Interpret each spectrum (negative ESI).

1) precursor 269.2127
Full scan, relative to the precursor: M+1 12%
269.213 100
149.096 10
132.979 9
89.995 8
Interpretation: Best ion formula, uncertain: C16H29O3-. A better scan would help confirm this. Eluted at 13.7 min. Collision energy 25.

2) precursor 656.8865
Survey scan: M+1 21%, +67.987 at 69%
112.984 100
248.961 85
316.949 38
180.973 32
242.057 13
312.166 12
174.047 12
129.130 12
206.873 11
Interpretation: Likely inorganic or metal-containing ion. Eluted at 13.6 min. Collision energy 25.

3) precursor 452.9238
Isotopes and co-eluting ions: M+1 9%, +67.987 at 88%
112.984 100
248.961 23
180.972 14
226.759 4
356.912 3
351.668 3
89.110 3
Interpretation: Likely inorganic or metal-containing ion. Eluted at 13.7 min. Collision energy 25.

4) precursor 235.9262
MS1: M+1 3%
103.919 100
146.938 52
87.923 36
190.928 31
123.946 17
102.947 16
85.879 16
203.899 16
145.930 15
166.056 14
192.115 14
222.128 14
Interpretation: Likely inorganic or metal-containing ion. Eluted at 13.6 min. Collision energy 25.

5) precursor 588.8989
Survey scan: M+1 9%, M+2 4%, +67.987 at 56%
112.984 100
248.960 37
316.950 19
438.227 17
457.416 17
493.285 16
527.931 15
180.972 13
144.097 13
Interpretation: Likely inorganic or metal-containing ion. Eluted at 13.7 min. Collision energy 25.

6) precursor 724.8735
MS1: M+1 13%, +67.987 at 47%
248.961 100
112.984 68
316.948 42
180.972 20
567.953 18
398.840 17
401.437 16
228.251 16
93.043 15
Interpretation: Probably not a sample metabolite as such: salt cluster ion, C11H7O18F6Na8-. Eluted at 13.7 min. Collision energy 25.

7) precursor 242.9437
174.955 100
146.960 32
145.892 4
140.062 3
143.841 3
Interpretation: Likely inorganic or metal-containing ion. The spectrum may be mixed. Eluted at 13.7 min. Collision energy 25.

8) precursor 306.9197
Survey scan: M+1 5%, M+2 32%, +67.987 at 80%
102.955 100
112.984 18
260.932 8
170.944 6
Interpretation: Likely inorganic or metal-containing ion. Eluted at 13.6 min. Collision energy 25.

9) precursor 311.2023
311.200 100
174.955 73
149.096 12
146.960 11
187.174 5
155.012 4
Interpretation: Best ion formula, uncertain: C21H27O2-. The spectrum may be mixed. Eluted at 13.7 min. Collision energy 25.

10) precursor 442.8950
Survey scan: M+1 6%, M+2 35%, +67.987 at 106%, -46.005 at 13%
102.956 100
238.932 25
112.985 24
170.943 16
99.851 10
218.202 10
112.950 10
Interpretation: Likely inorganic or metal-containing ion. Eluted at 13.6 min. Collision energy 25.

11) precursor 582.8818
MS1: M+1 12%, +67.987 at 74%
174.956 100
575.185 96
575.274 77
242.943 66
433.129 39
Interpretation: Likely inorganic or metal-containing ion. A better scan would help confirm this. Eluted at 13.6 min. Collision energy 25.

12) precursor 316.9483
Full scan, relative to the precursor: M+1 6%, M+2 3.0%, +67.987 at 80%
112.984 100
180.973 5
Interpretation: Likely inorganic or metal-containing ion. Eluted at 13.8 min. Collision energy 25.

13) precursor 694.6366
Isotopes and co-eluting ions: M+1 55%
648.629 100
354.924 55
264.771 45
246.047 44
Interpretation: Best ion formula, uncertain: C43H84NO5-. Eluted at 13.6 min. Collision energy 25.

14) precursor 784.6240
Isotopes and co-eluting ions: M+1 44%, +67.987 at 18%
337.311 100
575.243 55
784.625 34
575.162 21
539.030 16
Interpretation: Likely formula C45H88NO7P ([M-H]-, ion C45H87NO7P-). Likely class: Glycerophospholipids. A better scan would help confirm this. Eluted at 13.7 min. Collision energy 25.
Annotated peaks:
- 337.311 C22H41O2-
- 784.625 precursor

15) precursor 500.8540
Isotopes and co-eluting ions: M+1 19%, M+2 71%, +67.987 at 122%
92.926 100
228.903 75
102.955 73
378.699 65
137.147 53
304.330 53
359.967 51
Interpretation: Likely inorganic or metal-containing ion. Eluted at 13.7 min. Collision energy 25.

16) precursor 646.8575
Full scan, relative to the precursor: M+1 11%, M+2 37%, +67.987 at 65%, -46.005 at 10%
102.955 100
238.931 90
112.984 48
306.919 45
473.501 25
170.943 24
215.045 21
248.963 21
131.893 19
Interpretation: Likely inorganic or metal-containing ion. Eluted at 13.7 min. Collision energy 25.

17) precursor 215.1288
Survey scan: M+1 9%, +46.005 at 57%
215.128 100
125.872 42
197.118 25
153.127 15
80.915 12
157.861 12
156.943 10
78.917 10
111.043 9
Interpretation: Best ion formula, uncertain: C11H19O4-. This spectrum alone may not be enough to confirm it. Eluted at 13.6 min. Collision energy 25.

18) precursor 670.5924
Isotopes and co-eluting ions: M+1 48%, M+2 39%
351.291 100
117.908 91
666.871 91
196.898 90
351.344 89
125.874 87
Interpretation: Likely inorganic or metal-containing ion. Eluted at 13.7 min. Collision energy 25.

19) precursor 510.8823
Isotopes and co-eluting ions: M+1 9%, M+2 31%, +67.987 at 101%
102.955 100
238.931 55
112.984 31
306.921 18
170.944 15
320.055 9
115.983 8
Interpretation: Likely inorganic or metal-containing ion. Eluted at 13.7 min. Collision energy 25.

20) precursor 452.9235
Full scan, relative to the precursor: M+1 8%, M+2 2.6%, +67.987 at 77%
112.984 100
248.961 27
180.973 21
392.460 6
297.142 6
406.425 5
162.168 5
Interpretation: Likely inorganic or metal-containing ion. Eluted at 13.8 min. Collision energy 25.

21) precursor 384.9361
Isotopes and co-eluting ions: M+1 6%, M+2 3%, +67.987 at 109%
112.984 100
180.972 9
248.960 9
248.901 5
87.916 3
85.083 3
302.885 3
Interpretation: Probably not a sample metabolite as such: salt cluster ion, C6O6F9Na2-. Eluted at 13.7 min. Collision energy 25.

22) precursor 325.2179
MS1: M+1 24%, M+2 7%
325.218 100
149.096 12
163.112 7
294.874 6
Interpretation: Composition C22H29O2-; not identified further. A better scan would help confirm this. Eluted at 13.6 min. Collision energy 25.
Annotated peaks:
- 149.096 C10H13O-
- 163.112 C11H15O-
- 325.218 precursor

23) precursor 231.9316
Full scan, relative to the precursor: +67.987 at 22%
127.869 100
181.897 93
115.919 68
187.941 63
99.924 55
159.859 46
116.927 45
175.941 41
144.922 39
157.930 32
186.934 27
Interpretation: Likely inorganic or metal-containing ion. Eluted at 13.7 min. Collision energy 25.

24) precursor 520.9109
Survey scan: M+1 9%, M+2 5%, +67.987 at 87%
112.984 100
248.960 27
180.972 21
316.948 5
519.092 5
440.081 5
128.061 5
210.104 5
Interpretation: Likely inorganic or metal-containing ion. Eluted at 13.7 min. Collision energy 25.

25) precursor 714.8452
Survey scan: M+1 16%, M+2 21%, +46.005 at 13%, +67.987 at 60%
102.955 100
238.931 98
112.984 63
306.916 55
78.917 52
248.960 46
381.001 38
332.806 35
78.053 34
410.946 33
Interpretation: Probably not a sample metabolite as such: salt cluster ion, C10H10O20ClNa10-. Eluted at 13.6 min. Collision energy 25.

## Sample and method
Sample origin: Homo sapiens
Mass spectrometer: Thermo Q Exactive Orbitrap
Sample metadata: method: negative ion mode; material: renal cancer cells; genotype: STBD1 knockdown (shSTBD1); medium: DMEM with 10% fetal bovine serum; extract: methanol-chloroform lipid extraction; strain: RCC4
Dataset: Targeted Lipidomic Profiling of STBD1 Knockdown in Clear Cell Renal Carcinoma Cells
